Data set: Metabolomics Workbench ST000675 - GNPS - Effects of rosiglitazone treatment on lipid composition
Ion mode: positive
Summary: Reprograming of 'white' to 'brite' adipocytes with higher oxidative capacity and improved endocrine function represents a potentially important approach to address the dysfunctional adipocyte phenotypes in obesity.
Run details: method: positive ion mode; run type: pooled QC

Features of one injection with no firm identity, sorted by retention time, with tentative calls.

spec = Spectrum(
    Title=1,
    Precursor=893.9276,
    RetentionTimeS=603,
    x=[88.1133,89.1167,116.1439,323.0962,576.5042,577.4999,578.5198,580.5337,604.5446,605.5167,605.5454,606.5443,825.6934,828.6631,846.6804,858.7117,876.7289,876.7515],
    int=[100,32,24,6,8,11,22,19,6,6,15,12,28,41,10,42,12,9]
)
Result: Small ions: 116.1439 C7H18N+, 88.1133 C5H14N+.

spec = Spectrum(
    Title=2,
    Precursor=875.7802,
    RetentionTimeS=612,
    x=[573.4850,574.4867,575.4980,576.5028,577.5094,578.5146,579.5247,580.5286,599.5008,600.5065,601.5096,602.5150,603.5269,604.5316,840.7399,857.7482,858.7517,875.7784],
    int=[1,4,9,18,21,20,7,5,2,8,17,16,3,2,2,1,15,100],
    ion=["","C36H64NO4+","C32H67N2O6+","C36H66NO4+","C36H67NO4+•","C36H68NO4+","","C36H70NO4+","C34H67N2O6+","","C38H67NO4+•","C38H68NO4+","C38H69NO4+•","C38H70NO4+","C54H98NO5+ (H2O + NH3 lost)","","C54H100NO6+ (NH3 lost)","C54H103N2O6+ (precursor)"]
)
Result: Tentative composition C54H103N2O6+. (p = 0.55).
Possible structures for C54H99NO6 [M+NH4]+ (probability): CCCCCC=CCC=CCCCCCCCC(=O)OC(COC(=O)CCCCCCCC=CCCCCCCCN)COC(=O)CCCCCCCCCCCCCCC (in silico), p=0.07 | CCCCCC=CCC=CCCCCCCCC(=O)OCC(COC(=O)CCCCCCCC=CCCCCCCCN)OC(=O)CCCCCCCCCCCCCCC (in silico), p=0.04 | other, p=0.89

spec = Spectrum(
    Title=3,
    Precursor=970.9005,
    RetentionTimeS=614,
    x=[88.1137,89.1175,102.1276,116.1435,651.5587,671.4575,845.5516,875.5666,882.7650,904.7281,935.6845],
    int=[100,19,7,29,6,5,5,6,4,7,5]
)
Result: Small ions: 116.1435 C7H18N+, 102.1276 C6H16N+.

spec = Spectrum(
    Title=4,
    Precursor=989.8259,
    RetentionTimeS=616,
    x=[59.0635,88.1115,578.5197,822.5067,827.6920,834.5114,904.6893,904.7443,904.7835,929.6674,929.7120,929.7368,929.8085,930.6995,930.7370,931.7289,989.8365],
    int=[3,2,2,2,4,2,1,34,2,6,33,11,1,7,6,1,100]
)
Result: Tentative composition C63H109N2O6+. Another ion of the same compound would help confirm this.

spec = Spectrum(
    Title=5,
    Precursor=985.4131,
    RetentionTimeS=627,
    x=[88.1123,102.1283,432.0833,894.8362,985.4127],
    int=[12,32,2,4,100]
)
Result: Small ions: 102.1283 C6H16N+, 88.1123 C5H14N+.

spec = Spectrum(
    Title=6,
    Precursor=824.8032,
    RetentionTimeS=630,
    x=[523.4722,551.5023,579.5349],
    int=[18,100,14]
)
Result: Tentative composition C52H106NO5+. Some main peaks are unassigned, so the spectrum may be mixed.

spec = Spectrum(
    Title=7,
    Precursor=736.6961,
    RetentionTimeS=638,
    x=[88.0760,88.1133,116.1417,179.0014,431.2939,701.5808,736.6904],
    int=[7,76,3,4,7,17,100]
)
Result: Formula candidates: C50H90NO2+ 0.62. Small ions: 88.1133 C5H14N+, 88.0760 C4H10NO+.

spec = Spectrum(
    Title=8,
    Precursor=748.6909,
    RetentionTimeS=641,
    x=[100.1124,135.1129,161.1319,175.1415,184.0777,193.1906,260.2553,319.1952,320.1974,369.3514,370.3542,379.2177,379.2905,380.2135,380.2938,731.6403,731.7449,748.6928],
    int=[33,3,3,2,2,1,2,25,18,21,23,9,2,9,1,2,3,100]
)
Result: Tentative composition C51H90NO2+.

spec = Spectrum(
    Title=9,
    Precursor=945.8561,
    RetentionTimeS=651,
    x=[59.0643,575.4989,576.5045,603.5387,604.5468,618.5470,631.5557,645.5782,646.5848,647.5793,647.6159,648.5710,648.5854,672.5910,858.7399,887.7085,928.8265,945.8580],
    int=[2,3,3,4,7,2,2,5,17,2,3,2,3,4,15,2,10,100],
    ion=["","C32H67N2O6+","","C39H71O4+","C39H72O4+•","C39H72NO4+","C40H73NO4+•","","","","","C41H76O5+•","C40H76N2O4+•","C43H78NO4+","","","","C59H113N2O6+ (precursor)"]
)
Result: Tentative composition C59H113N2O6+. Another ion of the same compound would help confirm this. (p = 0.78)

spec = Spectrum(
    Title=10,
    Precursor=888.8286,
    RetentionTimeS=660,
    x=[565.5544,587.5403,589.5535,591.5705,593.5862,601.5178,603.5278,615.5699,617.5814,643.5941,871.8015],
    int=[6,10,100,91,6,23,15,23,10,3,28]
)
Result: Tentative composition C57H108NO5+. The selected precursor is its M+2 isotope peak. (p = 0.65)

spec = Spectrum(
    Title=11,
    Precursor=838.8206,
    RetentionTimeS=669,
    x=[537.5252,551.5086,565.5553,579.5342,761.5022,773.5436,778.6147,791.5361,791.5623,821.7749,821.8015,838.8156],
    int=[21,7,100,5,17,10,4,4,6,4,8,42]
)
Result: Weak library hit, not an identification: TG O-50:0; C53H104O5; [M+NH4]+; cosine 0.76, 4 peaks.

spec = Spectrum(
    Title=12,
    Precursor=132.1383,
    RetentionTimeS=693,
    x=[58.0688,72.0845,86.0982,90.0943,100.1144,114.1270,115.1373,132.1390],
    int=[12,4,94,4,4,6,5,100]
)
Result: Ion formula C7H18NO+; adduct and structure open. A better scan would help confirm this. Some main peaks are unassigned, so the spectrum may be mixed.

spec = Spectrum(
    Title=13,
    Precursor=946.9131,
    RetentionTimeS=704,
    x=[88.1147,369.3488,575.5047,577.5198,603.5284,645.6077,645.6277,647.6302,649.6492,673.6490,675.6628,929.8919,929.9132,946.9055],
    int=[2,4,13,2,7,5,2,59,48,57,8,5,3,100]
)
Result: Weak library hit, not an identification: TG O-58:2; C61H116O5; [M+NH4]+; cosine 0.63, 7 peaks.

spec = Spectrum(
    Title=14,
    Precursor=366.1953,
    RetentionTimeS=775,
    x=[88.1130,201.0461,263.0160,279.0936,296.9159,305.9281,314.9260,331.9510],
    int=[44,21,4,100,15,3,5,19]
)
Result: Formula candidates: C25H24N3+ 0.12. Small ions: 88.1130 C5H14N+.

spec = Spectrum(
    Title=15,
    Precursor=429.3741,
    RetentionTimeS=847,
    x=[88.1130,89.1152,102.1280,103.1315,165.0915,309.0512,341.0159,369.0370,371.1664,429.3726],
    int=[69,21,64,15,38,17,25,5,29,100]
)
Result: Small ions: 102.1280 C6H16N+, 88.1130 C5H14N+.
